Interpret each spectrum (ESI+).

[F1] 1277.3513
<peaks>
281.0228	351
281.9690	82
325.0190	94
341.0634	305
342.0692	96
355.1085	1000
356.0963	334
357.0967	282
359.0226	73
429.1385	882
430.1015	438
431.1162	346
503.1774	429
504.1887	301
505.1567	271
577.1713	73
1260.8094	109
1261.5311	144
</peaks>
Reads as siloxane background ion. This scan alone may not settle the call. tR 1569 s.

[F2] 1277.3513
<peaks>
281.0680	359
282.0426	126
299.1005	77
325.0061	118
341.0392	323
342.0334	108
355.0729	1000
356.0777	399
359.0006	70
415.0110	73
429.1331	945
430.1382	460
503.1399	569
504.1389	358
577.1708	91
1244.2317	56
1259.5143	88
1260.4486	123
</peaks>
Reads as siloxane background ion. This scan alone may not settle the call. tR 1570 s.

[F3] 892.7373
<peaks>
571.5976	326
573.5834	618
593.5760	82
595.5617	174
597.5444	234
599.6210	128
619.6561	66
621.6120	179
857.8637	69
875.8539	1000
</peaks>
Best ion formula, uncertain: C57H98NO6+. tR 1577 s.

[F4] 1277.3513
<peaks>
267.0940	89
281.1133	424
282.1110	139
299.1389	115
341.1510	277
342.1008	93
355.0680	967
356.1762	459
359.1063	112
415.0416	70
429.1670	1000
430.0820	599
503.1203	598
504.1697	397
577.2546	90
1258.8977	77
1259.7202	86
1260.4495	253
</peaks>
Reads as siloxane background ion. This scan alone may not settle the call. tR 1578 s.

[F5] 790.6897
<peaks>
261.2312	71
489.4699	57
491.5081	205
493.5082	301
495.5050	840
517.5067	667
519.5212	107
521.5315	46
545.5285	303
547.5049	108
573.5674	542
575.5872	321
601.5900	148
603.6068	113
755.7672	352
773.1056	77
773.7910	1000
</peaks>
Best ion formula, uncertain: C49H92NO6+. This scan alone may not settle the call. tR 1579 s.

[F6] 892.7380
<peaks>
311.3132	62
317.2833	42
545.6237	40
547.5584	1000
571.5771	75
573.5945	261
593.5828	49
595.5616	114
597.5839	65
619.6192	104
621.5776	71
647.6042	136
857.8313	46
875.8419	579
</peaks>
Best ion formula, uncertain: C57H98NO6+. tR 1585 s.

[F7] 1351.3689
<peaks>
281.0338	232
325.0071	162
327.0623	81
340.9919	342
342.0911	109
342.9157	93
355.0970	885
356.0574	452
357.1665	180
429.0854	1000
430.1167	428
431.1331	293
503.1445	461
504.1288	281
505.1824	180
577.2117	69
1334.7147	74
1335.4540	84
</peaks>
Reads as siloxane background ion. This scan alone may not settle the call. tR 1587 s.

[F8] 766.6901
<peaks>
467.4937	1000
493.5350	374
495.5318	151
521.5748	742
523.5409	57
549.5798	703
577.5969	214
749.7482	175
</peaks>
Best ion formula, uncertain: C47H92NO6+. tR 1598 s.

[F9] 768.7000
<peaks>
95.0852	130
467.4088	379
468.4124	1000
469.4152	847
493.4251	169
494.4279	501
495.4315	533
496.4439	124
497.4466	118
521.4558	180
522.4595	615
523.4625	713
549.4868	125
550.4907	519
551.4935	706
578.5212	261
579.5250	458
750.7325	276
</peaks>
Small ions: 95.0852 C7H11+. tR 1599 s.

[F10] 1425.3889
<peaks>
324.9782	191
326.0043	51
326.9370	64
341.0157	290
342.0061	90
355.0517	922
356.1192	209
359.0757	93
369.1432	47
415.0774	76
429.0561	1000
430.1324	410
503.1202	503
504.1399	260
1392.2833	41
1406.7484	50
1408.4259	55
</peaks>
Reads as siloxane background ion. This scan alone may not settle the call. tR 1603 s.

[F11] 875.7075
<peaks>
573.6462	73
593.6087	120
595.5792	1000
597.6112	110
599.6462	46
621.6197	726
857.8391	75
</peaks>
Best ion formula, uncertain: C55H96NaO6+. tR 1612 s.
Peaks:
- 621.6197 C41H81O3+

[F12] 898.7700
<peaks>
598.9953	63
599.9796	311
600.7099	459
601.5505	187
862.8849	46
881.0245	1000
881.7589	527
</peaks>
Best ion formula, uncertain: C57H102NO6+. The selected precursor is its M+2 isotope peak. tR 1614 s.

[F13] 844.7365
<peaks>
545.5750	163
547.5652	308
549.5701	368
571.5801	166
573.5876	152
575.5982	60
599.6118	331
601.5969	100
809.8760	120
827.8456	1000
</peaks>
Best ion formula, uncertain: C53H98NO6+. tR 1615 s.

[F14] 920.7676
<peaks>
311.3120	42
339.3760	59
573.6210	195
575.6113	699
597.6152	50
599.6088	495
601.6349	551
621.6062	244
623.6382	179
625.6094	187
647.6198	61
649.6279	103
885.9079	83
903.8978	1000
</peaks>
Best ion formula, uncertain: C59H102NO6+. tR 1615 s.

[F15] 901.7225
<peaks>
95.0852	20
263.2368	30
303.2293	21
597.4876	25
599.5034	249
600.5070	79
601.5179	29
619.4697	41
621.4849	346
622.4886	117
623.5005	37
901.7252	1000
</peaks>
Best ion formula, uncertain: C57H98NaO6+. tR 1616 s.
Peaks:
- 95.0852 C7H11+
- 263.2368 C18H31O+
- 303.2293 C18H32NaO2+
- 597.4876 C39H65O4+
- 599.5034 C39H67O4+
- 901.7252 precursor

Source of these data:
Mass spectrometer: LTQ Velos ETD
Run type: pooled QC
Method: LC-MS/MS lipidomics positive mode
Data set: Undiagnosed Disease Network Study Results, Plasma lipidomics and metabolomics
